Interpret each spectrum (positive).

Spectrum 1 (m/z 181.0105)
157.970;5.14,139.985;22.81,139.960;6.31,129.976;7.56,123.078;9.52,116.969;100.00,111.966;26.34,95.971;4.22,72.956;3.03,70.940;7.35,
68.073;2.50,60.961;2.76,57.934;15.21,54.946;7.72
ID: Reads as inorganic or metal-containing ion. (p = 0.80). tR 7.8 min.

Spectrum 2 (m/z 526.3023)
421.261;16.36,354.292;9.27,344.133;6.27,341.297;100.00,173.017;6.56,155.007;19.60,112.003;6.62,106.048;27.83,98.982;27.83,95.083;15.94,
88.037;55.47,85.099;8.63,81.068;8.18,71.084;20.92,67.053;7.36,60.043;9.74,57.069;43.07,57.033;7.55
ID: Low-mass fragments fit 112.003 C4H2NO3+, 71.084 C5H11+, 60.043 C2H6NO+, 57.069 C4H9+, 57.033 C3H5O+. No formula scored well. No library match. tR 7.8 min.

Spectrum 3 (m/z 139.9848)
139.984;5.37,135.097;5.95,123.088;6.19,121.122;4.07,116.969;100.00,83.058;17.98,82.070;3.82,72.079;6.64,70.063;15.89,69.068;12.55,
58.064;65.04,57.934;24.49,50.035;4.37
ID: Reads as inorganic or metal-containing ion. A better scan would help confirm this. (p = 0.76). tR 7.9 min.

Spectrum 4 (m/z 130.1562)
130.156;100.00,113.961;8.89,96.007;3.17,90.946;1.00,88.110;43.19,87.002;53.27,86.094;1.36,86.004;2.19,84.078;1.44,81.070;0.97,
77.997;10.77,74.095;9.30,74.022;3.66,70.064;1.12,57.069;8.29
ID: Precursor loses C3H6 to 88.110, C4H8 to 74.095. Low-mass fragments fit 57.069 C4H9+. No formula scored well. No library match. tR 7.9 min.

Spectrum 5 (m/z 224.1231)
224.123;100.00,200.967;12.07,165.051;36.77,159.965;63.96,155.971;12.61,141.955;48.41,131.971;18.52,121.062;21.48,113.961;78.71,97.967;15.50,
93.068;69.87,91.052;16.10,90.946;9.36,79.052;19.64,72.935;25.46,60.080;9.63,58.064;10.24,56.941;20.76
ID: Precursor loses C3H9N to 165.051. Low-mass fragments fit 60.080 C3H10N+, 58.064 C3H8N+. No formula scored well. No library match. tR 7.8 min.

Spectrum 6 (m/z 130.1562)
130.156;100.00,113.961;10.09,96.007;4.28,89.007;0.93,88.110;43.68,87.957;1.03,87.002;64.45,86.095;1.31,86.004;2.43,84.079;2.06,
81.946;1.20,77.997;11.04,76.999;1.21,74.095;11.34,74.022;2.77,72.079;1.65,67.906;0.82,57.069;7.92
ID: Precursor loses C3H6 to 88.110, C4H8 to 74.095. Low-mass fragments fit 57.069 C4H9+. No formula scored well. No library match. tR 7.8 min.

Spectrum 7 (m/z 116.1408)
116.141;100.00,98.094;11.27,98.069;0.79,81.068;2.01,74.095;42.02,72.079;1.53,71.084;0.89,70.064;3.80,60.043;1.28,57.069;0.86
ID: Precursor loses C3H6 to 74.095. No formula scored well. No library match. tR 7.9 min.

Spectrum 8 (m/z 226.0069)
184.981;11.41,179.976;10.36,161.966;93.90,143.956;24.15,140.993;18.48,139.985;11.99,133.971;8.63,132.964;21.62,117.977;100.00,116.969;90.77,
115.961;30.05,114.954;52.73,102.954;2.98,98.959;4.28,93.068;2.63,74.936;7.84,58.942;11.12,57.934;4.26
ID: Reads as inorganic or metal-containing ion. (p = 0.80). tR 7.9 min.

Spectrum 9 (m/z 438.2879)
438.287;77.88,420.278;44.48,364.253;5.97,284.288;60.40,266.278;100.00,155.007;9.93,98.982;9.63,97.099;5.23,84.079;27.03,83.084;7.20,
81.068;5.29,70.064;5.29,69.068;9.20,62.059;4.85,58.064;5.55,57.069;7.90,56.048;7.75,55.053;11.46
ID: Precursor loses H2O to 420.278. Low-mass fragments fit 70.064 C4H8N+, 69.068 C5H9+, 58.064 C3H8N+, 57.069 C4H9+, 56.048 C3H6N+, 55.053 C4H7+. No formula scored well. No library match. tR 7.8 min.

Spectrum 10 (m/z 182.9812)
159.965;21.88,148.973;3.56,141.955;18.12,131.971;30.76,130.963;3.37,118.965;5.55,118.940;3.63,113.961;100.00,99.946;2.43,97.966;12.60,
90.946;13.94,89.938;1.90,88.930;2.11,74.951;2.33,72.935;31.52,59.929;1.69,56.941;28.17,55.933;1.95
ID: Reads as inorganic or metal-containing ion. (p = 0.80). tR 7.8 min.

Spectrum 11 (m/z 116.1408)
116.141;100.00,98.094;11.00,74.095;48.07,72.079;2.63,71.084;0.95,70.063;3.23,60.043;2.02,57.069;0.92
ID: Precursor loses C3H6 to 74.095. No formula scored well. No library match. tR 7.9 min.

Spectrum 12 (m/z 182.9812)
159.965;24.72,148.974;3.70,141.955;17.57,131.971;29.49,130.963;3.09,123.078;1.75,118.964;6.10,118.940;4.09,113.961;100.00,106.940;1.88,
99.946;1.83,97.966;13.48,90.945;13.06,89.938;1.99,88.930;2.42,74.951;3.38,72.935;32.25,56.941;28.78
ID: Reads as inorganic or metal-containing ion. (p = 0.80). tR 7.9 min.

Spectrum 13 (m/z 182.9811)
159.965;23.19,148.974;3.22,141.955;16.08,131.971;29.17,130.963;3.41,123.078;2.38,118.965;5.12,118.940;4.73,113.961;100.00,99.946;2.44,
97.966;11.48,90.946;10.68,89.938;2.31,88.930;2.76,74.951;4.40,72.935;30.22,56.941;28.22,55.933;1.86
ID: Reads as inorganic or metal-containing ion. (p = 0.80). tR 7.9 min.

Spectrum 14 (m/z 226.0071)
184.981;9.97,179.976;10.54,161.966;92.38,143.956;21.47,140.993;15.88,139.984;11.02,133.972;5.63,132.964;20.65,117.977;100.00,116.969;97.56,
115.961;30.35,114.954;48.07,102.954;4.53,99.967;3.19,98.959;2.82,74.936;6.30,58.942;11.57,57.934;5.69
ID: Reads as inorganic or metal-containing ion. (p = 0.80). tR 7.8 min.

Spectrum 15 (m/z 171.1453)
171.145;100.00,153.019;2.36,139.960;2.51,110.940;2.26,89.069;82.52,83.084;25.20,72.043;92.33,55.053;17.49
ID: No formula scored well. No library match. tR 7.9 min.

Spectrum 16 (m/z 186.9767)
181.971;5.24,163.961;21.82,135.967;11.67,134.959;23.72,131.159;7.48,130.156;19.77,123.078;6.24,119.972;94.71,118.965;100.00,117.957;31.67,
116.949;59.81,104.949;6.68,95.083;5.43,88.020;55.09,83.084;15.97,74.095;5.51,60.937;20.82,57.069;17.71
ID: Reads as inorganic or metal-containing ion. (p = 0.80). tR 7.9 min.

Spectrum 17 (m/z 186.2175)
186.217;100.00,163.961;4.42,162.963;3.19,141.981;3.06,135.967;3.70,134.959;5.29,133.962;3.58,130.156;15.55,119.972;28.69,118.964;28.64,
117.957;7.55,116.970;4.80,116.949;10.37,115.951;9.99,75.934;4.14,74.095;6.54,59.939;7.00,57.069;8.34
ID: Precursor loses C4H8 to 130.156. No formula scored well. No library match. tR 7.8 min.

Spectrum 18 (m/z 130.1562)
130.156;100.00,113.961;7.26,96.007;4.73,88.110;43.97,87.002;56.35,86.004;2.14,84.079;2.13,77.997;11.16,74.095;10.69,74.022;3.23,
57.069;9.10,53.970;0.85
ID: Precursor loses C3H6 to 88.110, C4H8 to 74.095. Low-mass fragments fit 57.069 C4H9+. No formula scored well. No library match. tR 7.8 min.

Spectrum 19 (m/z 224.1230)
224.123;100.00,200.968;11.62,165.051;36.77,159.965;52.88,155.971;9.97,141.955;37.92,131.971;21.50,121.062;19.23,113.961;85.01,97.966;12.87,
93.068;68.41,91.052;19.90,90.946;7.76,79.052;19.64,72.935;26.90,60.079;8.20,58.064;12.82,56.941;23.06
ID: Precursor loses C3H9N to 165.051. Low-mass fragments fit 60.079 C3H10N+, 58.064 C3H8N+. No formula scored well. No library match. tR 7.9 min.

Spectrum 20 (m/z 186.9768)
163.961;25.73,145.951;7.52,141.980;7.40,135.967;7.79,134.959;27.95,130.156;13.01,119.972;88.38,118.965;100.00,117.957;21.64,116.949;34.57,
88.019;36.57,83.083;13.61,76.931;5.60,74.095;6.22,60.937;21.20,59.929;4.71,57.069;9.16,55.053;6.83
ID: Reads as inorganic or metal-containing ion. (p = 0.80). tR 7.8 min.

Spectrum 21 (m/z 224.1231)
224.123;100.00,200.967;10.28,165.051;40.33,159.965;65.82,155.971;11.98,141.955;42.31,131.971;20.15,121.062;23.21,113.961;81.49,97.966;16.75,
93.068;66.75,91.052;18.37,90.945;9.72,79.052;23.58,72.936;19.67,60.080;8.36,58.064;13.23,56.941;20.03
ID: Precursor loses C3H9N to 165.051. Low-mass fragments fit 60.080 C3H10N+, 58.064 C3H8N+. No formula scored well. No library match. tR 7.8 min.

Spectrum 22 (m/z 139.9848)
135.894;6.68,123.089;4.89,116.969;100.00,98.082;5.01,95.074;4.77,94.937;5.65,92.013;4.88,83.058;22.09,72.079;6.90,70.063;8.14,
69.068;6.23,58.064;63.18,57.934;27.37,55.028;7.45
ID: Reads as inorganic or metal-containing ion. A better scan would help confirm this. (p = 0.76). tR 7.8 min.

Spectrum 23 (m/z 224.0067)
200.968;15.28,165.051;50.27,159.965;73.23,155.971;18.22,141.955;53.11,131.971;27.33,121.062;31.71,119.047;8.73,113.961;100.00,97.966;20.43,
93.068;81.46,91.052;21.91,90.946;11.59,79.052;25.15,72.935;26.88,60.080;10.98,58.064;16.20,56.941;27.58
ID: Reads as inorganic or metal-containing ion. (p = 0.80). tR 7.8 min.

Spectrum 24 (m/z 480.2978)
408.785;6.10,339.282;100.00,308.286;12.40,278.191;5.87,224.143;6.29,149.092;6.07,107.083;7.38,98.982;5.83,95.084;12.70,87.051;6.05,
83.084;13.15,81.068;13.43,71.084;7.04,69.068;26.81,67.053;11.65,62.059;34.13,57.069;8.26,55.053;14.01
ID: Precursor loses C2H8NO4P to 339.282. Low-mass fragments fit 71.084 C5H11+, 69.068 C5H9+, 62.059 C2H8NO+, 57.069 C4H9+, 55.053 C4H7+. No formula scored well. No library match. tR 7.8 min.

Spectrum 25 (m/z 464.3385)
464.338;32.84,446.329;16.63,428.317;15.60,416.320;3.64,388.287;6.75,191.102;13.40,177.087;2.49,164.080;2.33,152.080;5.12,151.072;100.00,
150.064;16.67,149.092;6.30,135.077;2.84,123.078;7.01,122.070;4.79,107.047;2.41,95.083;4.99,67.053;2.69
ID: Precursor loses H2O to 446.329, 2 H2O to 428.317. No formula scored well. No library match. tR 7.9 min.

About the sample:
Source: Mus musculus
Acquired on: Q Exactive
Study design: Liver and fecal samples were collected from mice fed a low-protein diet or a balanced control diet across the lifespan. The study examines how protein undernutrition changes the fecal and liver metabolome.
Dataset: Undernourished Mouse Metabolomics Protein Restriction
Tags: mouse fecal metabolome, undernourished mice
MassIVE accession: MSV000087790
